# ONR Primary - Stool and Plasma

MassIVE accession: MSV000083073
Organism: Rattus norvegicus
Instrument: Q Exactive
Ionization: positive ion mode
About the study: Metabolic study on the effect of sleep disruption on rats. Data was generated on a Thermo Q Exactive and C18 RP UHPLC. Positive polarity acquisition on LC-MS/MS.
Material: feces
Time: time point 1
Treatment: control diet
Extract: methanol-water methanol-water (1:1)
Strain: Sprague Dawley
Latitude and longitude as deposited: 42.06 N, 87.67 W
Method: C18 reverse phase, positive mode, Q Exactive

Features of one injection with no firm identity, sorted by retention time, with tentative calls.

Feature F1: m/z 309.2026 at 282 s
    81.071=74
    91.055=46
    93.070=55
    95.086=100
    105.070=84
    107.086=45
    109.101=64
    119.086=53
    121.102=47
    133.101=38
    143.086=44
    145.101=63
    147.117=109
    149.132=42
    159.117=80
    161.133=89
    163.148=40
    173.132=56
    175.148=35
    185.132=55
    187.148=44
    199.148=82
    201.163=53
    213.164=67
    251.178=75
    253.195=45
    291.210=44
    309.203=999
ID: Ion formula probably C16H30NaO4+. Estimated probability 0.76.
Annotated peaks: 309.203 C16H30NaO4+ precursor; 213.164 C16H21+ (loss of H9NaO4); 201.163 C15H21+; 199.148 C15H19+; 187.148 C14H19+; 185.132 C14H17+; 175.148 C13H19+; 173.132 C13H17+; 163.148 C12H19+; 161.133 C12H17+; 159.117 C12H15+; 149.132 C11H17+; 147.117 C11H15+; 145.101 C11H13+; 143.086 C11H11+; 133.101 C10H13+; 121.102 C9H13+; 119.086 C9H11+; 109.101 C8H13+; 107.086 C8H11+; 105.070 C8H9+; 95.086 C7H11+; 93.070 C7H9+; 91.055 C7H7+; 81.071 C6H9+

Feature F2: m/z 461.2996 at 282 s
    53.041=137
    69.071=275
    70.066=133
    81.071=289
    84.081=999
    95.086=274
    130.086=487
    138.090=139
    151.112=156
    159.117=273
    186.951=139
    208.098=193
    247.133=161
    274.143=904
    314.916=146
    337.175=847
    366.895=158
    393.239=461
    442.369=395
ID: C26H41N2O5+; most likely C26H40N2O5 as [M+H]+. No structure assigned. This scan alone may not settle the call. Estimated probability 0.80.
Annotated peaks: 393.239 C21H33N2O5+ (loss of C5H8); 337.175 C17H25N2O5+; 274.143 C16H20NO3+; 247.133 C15H19O3+; 208.098 C11H14NO3+; 159.117 C12H15+; 151.112 C10H15O+; 130.086 C6H12NO2+; 95.086 C7H11+; 84.081 C5H10N+; 81.071 C6H9+; 70.066 C4H8N+; 69.071 C5H9+

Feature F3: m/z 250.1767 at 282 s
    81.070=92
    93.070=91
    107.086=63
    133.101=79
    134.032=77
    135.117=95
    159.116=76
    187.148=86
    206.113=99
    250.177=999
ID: C13H25NNaO2+; most likely C13H25NO2 as [M+Na]+. No structure assigned. Another ion of the same compound would help confirm this. Estimated probability 0.71.
Annotated peaks: 250.177 C13H25NNaO2+ precursor; 135.117 C10H15+; 133.101 C10H13+; 107.086 C8H11+; 93.070 C7H9+; 81.070 C6H9+

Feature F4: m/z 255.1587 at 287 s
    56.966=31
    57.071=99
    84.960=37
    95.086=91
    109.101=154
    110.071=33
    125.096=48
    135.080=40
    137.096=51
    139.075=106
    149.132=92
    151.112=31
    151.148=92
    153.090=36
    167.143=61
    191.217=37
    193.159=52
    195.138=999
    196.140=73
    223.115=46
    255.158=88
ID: C14H23O4+; most likely C14H22O4 as [M+H]+. No structure assigned. Estimated probability 0.89.
Annotated peaks: 255.158 C14H23O4+ precursor; 195.138 C12H19O2+ (loss of C2H4O2); 193.159 C13H21O+ (loss of CH2O3); 167.143 C11H19O+ (loss of C3H4O3); 151.148 C11H19+; 149.132 C11H17+; 139.075 C8H11O2+; 137.096 C9H13O+; 135.080 C9H11O+; 125.096 C8H13O+; 109.101 C8H13+; 95.086 C7H11+; 57.071 C4H9+

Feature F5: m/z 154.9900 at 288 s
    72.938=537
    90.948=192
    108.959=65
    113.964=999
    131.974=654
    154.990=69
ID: Reads as inorganic or metal-containing ion. Estimated probability 0.80.

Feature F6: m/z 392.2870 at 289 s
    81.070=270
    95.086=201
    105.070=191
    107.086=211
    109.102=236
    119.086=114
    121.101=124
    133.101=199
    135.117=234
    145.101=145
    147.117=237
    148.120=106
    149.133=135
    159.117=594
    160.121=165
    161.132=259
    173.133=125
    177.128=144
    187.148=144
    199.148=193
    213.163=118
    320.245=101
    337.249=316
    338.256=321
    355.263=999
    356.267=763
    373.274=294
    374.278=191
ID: C24H39O4+; most likely C24H38O4 as [M+H]+. No structure assigned. Class: Steroids and steroid derivatives. The selected precursor is its M+1 isotope peak. Estimated probability 0.76.

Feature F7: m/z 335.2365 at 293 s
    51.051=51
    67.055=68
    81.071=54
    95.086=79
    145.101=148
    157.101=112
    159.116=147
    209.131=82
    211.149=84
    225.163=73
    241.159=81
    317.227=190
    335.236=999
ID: Ion formula probably C24H31O+. This scan alone may not settle the call. Estimated probability 0.85.
Annotated peaks: 335.236 C24H31O+ precursor; 317.227 C24H29+ (loss of H2O); 241.159 C17H21O+ (loss of C7H10); 211.149 C16H19+; 159.116 C12H15+; 157.101 C12H13+; 145.101 C11H13+; 95.086 C7H11+; 81.071 C6H9+; 67.055 C5H7+

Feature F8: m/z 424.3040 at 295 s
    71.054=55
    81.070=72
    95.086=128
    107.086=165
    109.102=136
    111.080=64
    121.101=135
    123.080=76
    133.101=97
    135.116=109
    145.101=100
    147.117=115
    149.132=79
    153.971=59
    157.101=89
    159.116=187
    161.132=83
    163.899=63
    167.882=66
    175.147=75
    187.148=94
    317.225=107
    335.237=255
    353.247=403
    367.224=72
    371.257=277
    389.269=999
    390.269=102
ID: Likely CC(CCC(=O)O)C1CCC2C3C(=O)C(O)C4CC(O)CCC4(C)C3CCC12C or a close isomer (C24H38O5, [M+NH4]+). Class: Steroids and steroid derivatives. Estimated probability 0.71.
Possible structures for C24H38O5 [M+NH4]+ (probability): CC(CCC(=O)O)C1CCC2C3C(=O)C(O)C4CC(O)CCC4(C)C3CCC12C: 0.14; not listed: 0.86
Annotated peaks: 389.269 C24H37O4+ (loss of H2O + NH3); 353.247 C24H33O2+ (loss of H9NO3); 335.237 C24H31O+ (loss of H11NO4); 187.148 C14H19+; 161.132 C12H17+; 159.116 C12H15+; 157.101 C12H13+; 149.132 C11H17+; 147.117 C11H15+; 145.101 C11H13+; 135.116 C10H15+; 133.101 C10H13+; 123.080 C8H11O+; 121.101 C9H13+; 111.080 C7H11O+; 109.102 C8H13+; 107.086 C8H11+; 95.086 C7H11+; 81.070 C6H9+
